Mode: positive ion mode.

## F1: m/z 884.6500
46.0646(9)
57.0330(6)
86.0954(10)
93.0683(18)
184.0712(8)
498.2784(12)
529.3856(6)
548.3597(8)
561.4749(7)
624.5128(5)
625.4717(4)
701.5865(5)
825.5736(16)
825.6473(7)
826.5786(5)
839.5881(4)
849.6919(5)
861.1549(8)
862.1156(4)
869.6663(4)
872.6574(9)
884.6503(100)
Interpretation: Mass differences fit C2H7N to 839.5881, C3H9N to 825.5736. By mass alone: 86.0954 C5H12N+, 57.0330 C3H5O+, 46.0646 C2H8N+.

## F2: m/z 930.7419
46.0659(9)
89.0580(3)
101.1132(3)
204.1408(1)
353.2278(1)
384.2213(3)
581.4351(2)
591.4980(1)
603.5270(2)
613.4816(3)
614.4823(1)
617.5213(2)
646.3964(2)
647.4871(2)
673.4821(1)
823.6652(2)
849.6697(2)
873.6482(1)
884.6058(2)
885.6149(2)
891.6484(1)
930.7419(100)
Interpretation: By mass alone: 46.0659 C2H8N+.

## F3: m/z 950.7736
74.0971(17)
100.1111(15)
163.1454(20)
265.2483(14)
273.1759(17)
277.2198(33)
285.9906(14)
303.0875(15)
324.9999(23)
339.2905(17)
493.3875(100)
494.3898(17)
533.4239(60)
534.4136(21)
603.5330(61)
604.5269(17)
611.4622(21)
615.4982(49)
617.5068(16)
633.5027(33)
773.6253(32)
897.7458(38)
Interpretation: By mass alone: 100.1111 C6H14N+, 74.0971 C4H12N+.

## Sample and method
Organism: Homo sapiens
Instrument: 6545 Q-TOF LC/MS
Study: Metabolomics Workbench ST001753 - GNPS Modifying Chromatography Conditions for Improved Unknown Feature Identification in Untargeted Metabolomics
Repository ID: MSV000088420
